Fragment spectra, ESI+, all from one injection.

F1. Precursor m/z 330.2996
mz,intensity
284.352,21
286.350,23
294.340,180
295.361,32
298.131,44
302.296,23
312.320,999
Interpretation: Tentative composition C19H40NO3+. This scan alone may not settle the call. Much of the strong signal is not assigned to this ion. It comes off at 70.8 min. Collision energy 35.

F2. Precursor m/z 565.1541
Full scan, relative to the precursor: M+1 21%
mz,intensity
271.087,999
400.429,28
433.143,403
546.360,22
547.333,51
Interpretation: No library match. Formula candidates: C20H30N4O13P+, score 0.11. It comes off at 70.8 min. Collision energy 35.

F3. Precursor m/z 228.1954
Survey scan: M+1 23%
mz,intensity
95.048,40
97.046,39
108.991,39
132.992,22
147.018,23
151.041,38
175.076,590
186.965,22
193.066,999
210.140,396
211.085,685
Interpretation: Tentative composition C13H26NO2+. This scan alone may not settle the call. Much of the strong signal is not assigned to this ion. It comes off at 70.9 min. Collision energy 35.

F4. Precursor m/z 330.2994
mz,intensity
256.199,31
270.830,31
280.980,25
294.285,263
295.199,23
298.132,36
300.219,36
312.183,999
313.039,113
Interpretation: Tentative composition C19H40NO3+. This scan alone may not settle the call. Much of the strong signal is not assigned to this ion. It comes off at 70.9 min. Collision energy 35.

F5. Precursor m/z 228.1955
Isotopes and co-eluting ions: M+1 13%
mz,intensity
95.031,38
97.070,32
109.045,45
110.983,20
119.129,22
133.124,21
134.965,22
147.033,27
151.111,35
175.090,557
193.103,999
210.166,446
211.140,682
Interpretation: Tentative composition C13H26NO2+. This scan alone may not settle the call. Much of the strong signal is not assigned to this ion. It comes off at 70.9 min. Collision energy 35.

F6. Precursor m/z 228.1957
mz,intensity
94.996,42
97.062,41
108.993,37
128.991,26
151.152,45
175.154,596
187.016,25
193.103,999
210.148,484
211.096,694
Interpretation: Tentative composition C13H26NO2+. Much of the strong signal is not assigned to this ion. It comes off at 71.3 min. Collision energy 35.

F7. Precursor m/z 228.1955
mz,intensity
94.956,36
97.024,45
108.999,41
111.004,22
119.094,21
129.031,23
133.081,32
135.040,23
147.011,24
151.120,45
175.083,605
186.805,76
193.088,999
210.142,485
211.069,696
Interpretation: Tentative composition C13H26NO2+. Much of the strong signal is not assigned to this ion. It comes off at 71.3 min. Collision energy 35.

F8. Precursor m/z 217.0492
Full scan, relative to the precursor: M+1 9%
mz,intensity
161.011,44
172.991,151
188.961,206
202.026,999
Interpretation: Tentative composition C12H9O4+. Confidence 0.78. It comes off at 71.5 min. Collision energy 35.
Possible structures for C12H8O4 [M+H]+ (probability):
Bergapten, COc1c2ccoc2cc2oc(=O)ccc12, p=0.26
methoxsalen, COc1c2occc2cc2ccc(=O)oc12, p=0.05
Isobergaptene, COc1cc2occc2c2oc(=O)ccc12, p=0.03
not listed, p=0.66
Fragment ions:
202.026: C11H6O4+•

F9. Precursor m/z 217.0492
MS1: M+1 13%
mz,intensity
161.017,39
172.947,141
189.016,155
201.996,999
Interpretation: Tentative composition C12H9O4+. This scan alone may not settle the call. Much of the strong signal is not assigned to this ion. It comes off at 71.5 min. Collision energy 35.

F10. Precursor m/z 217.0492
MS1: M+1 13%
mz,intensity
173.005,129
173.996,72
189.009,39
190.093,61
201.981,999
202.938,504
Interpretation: Tentative composition C12H9O4+. This scan alone may not settle the call. Much of the strong signal is not assigned to this ion. It comes off at 71.6 min. Collision energy 35.

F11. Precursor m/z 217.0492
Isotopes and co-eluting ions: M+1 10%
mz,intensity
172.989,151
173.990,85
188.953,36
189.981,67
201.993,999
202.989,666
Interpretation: Tentative composition C12H9O4+. This scan alone may not settle the call. Much of the strong signal is not assigned to this ion. It comes off at 71.6 min. Collision energy 35.

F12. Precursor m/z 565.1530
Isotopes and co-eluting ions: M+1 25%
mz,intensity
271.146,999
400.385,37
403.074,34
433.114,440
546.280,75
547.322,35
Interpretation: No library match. Formula candidates: C24H30NaO14+, score 0.49. It comes off at 71.7 min. Collision energy 35.

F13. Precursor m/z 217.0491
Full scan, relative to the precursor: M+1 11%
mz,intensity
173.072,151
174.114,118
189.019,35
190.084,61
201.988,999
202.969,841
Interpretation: The ion is C12H9O4+. This scan alone may not settle the call. Much of the strong signal is not assigned to this ion. It comes off at 71.7 min. Collision energy 35.

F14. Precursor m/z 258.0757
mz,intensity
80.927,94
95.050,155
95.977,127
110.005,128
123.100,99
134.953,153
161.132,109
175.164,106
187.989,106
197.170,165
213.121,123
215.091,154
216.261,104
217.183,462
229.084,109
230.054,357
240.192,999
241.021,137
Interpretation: Tentative composition C14H12NO4+. Another ion of the same compound would help confirm this. Much of the strong signal is not assigned to this ion. It comes off at 71.8 min. Collision energy 35.

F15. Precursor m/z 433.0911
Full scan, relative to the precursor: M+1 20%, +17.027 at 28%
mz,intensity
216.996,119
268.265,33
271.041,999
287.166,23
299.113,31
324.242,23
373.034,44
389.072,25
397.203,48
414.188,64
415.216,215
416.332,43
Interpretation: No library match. Formula candidates: C16H21N2O10S+, score 0.26. It comes off at 71.9 min. Collision energy 35.

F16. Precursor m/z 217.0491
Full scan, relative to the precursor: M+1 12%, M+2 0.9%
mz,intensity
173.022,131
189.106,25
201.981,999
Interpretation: The ion is C12H9O4+. This scan alone may not settle the call. Much of the strong signal is not assigned to this ion. It comes off at 71.9 min. Collision energy 35.

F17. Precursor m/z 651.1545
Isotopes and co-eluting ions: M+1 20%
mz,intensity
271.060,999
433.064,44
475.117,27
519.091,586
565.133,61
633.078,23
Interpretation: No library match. Formula candidates: C23H32N4O16P+, score 0.24. It comes off at 72.2 min. Collision energy 35.

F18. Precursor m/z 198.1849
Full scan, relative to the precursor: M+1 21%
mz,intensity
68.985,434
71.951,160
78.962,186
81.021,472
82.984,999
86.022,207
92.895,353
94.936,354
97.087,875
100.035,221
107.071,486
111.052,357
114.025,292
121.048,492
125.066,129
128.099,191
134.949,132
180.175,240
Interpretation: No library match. Formula: undetermined. Neutral losses: H2O to 180.175. It comes off at 72.5 min. Collision energy 35.

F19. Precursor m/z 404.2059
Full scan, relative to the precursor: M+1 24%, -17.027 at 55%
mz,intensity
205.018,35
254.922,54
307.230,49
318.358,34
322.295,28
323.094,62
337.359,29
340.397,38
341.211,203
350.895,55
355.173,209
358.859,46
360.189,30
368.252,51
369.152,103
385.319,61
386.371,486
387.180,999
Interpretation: Tentative composition C22H30NO6+. It comes off at 72.5 min. Collision energy 35.

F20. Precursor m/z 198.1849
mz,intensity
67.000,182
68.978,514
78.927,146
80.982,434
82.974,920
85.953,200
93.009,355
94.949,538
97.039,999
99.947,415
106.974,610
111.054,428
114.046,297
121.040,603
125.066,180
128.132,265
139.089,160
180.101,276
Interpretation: Tentative composition C12H24NO+. Much of the strong signal is not assigned to this ion. It comes off at 72.5 min. Collision energy 35.

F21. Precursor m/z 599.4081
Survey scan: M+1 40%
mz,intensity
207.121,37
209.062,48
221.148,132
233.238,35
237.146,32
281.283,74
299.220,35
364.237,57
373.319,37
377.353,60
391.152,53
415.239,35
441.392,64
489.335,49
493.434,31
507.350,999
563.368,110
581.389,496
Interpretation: Tentative composition C40H55O4+. This spectrum alone may not be enough to confirm it. It comes off at 72.7 min. Collision energy 35.

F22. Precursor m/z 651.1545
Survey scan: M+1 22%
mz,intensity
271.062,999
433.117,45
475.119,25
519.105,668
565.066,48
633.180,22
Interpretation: Tentative composition C29H31O17+. This spectrum alone may not be enough to confirm it. It comes off at 72.7 min. Collision energy 35.

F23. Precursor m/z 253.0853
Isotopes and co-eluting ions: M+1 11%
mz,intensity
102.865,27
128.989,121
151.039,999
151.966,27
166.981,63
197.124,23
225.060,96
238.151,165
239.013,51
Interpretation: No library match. Formula candidates: C16H13O3+, score 0.08. It comes off at 73.5 min. Collision energy 35.

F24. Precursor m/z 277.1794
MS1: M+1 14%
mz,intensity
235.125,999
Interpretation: Tentative composition C17H25O3+. This scan alone may not settle the call. Much of the strong signal is not assigned to this ion. It comes off at 74.0 min. Collision energy 35.

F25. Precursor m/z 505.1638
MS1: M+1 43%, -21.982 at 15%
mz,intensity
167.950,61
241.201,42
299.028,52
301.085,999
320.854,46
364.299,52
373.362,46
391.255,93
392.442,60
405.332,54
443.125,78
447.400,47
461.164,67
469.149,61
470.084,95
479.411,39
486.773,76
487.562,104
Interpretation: Tentative composition C32H25O6+. Confidence 0.54. It comes off at 74.1 min. Collision energy 35.
Fragment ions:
301.085: C20H13O3+

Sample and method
Listed for the study as a whole: Petroselinum crispum, blank sample
Instrument: LTQ-FT (Thermo Fisher Scientific)
Run details: organism: Petroselinum crispum; treatment: greenhouse grown; tissue: shoot; cultivar: Paramount
Title: LC-MS analysis of parsley
